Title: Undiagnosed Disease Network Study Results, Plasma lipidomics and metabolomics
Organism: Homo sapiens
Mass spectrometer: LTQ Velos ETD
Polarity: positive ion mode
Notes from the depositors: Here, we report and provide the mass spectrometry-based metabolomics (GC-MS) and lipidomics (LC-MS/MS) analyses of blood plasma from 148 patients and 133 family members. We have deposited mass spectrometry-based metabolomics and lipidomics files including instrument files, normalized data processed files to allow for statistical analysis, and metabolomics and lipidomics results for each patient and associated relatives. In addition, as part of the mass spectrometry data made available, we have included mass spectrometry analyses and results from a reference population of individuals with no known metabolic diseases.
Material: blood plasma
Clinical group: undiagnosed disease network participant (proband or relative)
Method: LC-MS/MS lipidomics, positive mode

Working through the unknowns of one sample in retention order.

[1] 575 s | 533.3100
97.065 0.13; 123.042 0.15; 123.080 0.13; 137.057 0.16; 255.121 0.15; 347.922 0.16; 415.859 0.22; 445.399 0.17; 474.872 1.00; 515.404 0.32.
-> Best ion formula, uncertain: C30H45O8+. This scan alone may not settle the call.

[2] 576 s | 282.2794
95.086 0.08 C7H11+; 97.101 0.13 C7H13+; 111.117 0.10 C8H15+; 114.091 0.11 C6H12NO+; 128.107 0.09 C7H14NO+; 135.117 0.11 C10H15+; 149.133 0.10 C11H17+; 247.243 0.36 C18H31+ loss of H2O + NH3; 265.253 0.32 C18H33O+ loss of NH3; 282.280 1.00 C18H36NO+ precursor.
-> A weak lead: FA 18:1 amide, C18H35NO, [M+H]+. (p = 0.53)

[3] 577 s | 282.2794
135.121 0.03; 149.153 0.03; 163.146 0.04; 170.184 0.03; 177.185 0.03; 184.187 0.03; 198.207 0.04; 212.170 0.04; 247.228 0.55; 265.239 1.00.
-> The ion is C18H36NO+. This scan alone may not settle the call.

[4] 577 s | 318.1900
97.065 0.48 C6H9O+; 99.044 1.00 C5H7O2+; 101.060 0.17 C5H9O2+; 113.060 0.13 C6H9O2+; 115.075 0.43 C6H11O2+; 123.081 0.09 C8H11O+; 127.075 0.06 C7H11O2+; 141.091 0.11 C8H13O2+; 157.086 0.56 C8H13O3+; 169.086 0.06 C9H13O3+.
-> C15H28NO6+; most likely C15H24O6 as [M+NH4]+. No structure assigned. (p = 0.87).
Candidates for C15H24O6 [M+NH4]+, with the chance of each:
  CC=COC1C(C2COC(C)(C)O2)OC2OC(C)(C)OC21, p=0.11
  not listed, p=0.89

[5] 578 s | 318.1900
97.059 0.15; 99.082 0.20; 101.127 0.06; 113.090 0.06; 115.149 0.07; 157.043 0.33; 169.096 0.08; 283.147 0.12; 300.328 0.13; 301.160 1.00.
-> Best ion formula, uncertain: C15H28NO6+. This scan alone may not settle the call.

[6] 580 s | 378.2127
97.064 0.61 C6H9O+; 99.044 1.00 C5H7O2+; 113.060 0.30 C6H9O2+; 115.075 0.33 C6H11O2+; 123.080 0.32 C8H11O+; 141.092 0.34 C8H13O2+; 328.351 0.22; 335.835 0.40; 348.108 0.25; 348.949 0.22.
-> Best ion formula, uncertain: C17H32NO8+. This scan alone may not settle the call. (p = 0.69)

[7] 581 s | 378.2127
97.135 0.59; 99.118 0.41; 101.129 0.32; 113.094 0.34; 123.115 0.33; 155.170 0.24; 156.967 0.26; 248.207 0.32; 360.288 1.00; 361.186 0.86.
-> Best ion formula, uncertain: C17H32NO8+. This scan alone may not settle the call.

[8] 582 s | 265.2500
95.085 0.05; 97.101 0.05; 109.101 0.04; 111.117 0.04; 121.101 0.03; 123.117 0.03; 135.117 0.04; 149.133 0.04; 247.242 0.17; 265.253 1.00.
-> No confident formula. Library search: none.

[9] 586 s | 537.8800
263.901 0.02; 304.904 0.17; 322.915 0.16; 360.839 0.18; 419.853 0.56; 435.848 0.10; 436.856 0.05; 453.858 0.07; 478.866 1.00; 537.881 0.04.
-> Likely inorganic or metal-containing ion. (p = 0.80)

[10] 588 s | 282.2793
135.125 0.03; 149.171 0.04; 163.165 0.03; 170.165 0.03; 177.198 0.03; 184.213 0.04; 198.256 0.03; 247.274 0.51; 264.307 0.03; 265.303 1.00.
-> Best ion formula, uncertain: C18H36NO+. Much of the strong signal is not assigned to this ion.

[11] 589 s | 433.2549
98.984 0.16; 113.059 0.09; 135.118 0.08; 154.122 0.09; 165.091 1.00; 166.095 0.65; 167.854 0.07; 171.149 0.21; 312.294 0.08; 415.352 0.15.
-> Tentative formulas, best first: C20H37N2O8+ (score 0.10, explains 49%). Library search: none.

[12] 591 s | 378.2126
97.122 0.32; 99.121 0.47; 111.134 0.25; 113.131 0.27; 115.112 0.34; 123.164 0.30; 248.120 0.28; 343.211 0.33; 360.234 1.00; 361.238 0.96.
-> Best ion formula, uncertain: C17H32NO8+. This scan alone may not settle the call.

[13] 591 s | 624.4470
95.086 0.05 C7H11+; 97.064 0.06 C6H9O+; 99.044 0.06 C5H7O2+; 113.061 0.07 C6H9O2+; 115.075 0.06 C6H11O2+; 122.081 0.07; 165.091 1.00 C10H13O2+; 360.341 0.04; 386.014 0.05; 431.389 0.18 C29H51O2+.
-> C35H62NO8+; most likely C35H58O8 as [M+NH4]+. No structure assigned. Class: Prenol lipids. (p = 0.80).
Candidates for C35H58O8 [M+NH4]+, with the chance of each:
  Cc1c(C)c2c(c(C)c1OC1OC(C(=O)O)C(O)C(O)C1O)CCC(C)(CCCC(C)CCCC(C)CCCC(C)C)O2 (in silico), p=0.13
  not listed, p=0.87

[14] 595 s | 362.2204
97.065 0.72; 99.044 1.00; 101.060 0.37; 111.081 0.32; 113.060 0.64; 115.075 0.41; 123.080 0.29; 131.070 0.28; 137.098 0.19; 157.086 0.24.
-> Low-mass fragments fit 157.086 C8H13O3+, 115.075 C6H11O2+, 113.060 C6H9O2+, 111.081 C7H11O+, 101.060 C5H9O2+, 99.044 C5H7O2+, 97.065 C6H9O+. No confident formula. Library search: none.

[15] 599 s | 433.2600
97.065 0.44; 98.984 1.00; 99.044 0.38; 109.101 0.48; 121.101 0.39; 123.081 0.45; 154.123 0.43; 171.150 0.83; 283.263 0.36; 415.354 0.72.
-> Low-mass fragments fit 171.150 C9H19N2O+, 154.123 C9H16NO+, 123.081 C8H11O+, 121.101 C9H13+, 109.101 C8H13+, 99.044 C5H7O2+, 97.065 C6H9O+. No confident formula. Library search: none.

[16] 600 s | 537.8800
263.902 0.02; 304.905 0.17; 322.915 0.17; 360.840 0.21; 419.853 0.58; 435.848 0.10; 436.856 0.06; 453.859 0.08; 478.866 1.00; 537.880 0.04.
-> Likely inorganic or metal-containing ion. (p = 0.80)

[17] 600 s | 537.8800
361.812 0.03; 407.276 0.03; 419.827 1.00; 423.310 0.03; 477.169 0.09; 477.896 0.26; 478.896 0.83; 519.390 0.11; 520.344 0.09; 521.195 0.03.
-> Likely inorganic or metal-containing ion. This scan alone may not settle the call. (p = 0.78)

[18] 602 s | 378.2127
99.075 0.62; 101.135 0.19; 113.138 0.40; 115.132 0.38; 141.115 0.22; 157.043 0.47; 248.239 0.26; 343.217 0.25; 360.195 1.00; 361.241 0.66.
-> Best ion formula, uncertain: C17H32NO8+. This scan alone may not settle the call.

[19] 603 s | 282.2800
95.085 0.04 C7H11+; 97.101 0.06 C7H13+; 111.117 0.05 C8H15+; 114.091 0.04 C6H12NO+; 128.107 0.04 C7H14NO+; 135.117 0.05 C10H15+; 149.133 0.05 C11H17+; 247.243 0.23 C18H31+ loss of H2O + NH3; 265.253 0.23 C18H33O+ loss of NH3; 282.280 1.00 C18H36NO+ precursor.
-> A weak lead: FA 18:1 amide, C18H35NO, [M+H]+. (p = 0.61)

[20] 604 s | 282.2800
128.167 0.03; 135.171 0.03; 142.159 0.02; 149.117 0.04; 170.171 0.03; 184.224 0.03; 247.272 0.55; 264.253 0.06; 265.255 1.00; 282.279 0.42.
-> The ion is C18H36NO+. This scan alone may not settle the call.

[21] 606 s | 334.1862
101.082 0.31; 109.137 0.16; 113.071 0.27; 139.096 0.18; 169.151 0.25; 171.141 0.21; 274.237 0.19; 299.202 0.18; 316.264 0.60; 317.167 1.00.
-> Low-mass fragments fit 113.071 C5H9N2O+, 101.082 C3H9N4+. No confident formula. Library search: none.

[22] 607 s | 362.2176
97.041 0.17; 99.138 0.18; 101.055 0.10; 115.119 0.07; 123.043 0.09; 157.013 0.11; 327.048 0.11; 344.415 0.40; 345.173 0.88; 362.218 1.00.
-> The ion is C17H32NO7+. This scan alone may not settle the call.

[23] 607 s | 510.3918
104.107 1.00 C5H14NO+; 125.000 0.04; 184.074 0.21 C5H15NO4P+; 492.383 0.01; 510.392 0.63 C26H57NO6P+ precursor.
-> Likely the lipid LPC O-18:0 (C26H56NO6P, [M+H]+). (p = 0.75)

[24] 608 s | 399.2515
98.984 0.09 H4O4P+; 101.096 0.13 C6H13O+ (piece *CCOCCCC); 123.042 0.07; 133.127 0.06; 143.011 0.21 C2H8O5P+; 183.063 0.05; 199.073 1.00 C6H16O5P+; 267.120 0.08; 299.162 0.23 C12H28O6P+ (piece *OP(=O)(OCCOCCCC)OCCOCCCC); 381.316 0.06.
-> [M+H]+ of C18H39O7P, probably Tri(butoxyethyl)phosphate, CCCCOCCOP(=O)(OCCOCCCC)OCCOCCCC. Class: Organic phosphoric acids and derivatives. (p = 0.89).
Candidates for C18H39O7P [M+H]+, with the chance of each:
  Tri(butoxyethyl)phosphate, CCCCOCCOP(=O)(OCCOCCCC)OCCOCCCC, p=0.89
  not listed, p=0.11

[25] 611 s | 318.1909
97.065 0.44 C6H9O+; 99.044 1.00 C5H7O2+; 101.060 0.14 C5H9O2+; 109.065 0.06 C7H9O+; 113.060 0.13 C6H9O2+; 115.075 0.36 C6H11O2+; 123.080 0.10 C8H11O+; 141.091 0.07 C8H13O2+; 157.086 0.30 C8H13O3+; 276.819 0.07.
-> C15H28NO6+; most likely C15H24O6 as [M+NH4]+. No structure assigned. (p = 0.87).
Candidates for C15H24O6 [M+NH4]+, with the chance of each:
  CC=COC1C(C2COC(C)(C)O2)OC2OC(C)(C)OC21, p=0.11
  not listed, p=0.89

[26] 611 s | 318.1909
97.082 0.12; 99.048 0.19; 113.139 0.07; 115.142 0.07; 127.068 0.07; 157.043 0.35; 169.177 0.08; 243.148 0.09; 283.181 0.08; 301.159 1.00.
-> Best ion formula, uncertain: C15H28NO6+. This scan alone may not settle the call. Much of the strong signal is not assigned to this ion.

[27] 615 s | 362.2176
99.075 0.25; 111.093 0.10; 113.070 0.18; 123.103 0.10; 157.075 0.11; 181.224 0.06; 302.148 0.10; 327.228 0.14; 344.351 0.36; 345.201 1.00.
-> The ion is C17H32NO7+. This scan alone may not settle the call.

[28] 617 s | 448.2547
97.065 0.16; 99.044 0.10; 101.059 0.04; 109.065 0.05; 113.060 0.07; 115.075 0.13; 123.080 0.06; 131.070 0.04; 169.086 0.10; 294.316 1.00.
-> Low-mass fragments fit 169.086 C9H13O3+, 123.080 C8H11O+, 115.075 C6H11O2+, 113.060 C6H9O2+, 99.044 C5H7O2+, 97.065 C6H9O+. Tentative formulas, best first: C22H42NO4S2+ (score 0.18, explains 92%). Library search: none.

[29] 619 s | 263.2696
104.992 0.10; 109.101 0.03; 123.081 0.04; 132.138 1.00 C7H18NO+; 137.097 0.04; 203.107 0.04; 217.159 0.04; 245.118 0.04; 245.153 0.08; 245.226 0.05.
-> Best ion formula, uncertain: C14H35N2O2+. (p = 0.74)

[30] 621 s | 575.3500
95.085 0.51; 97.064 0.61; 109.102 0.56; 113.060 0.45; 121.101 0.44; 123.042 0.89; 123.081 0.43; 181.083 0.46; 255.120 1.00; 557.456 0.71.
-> Low-mass fragments fit 123.081 C8H11O+, 121.101 C9H13+, 113.060 C6H9O2+, 109.102 C8H13+, 95.085 C7H11+. No confident formula. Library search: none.
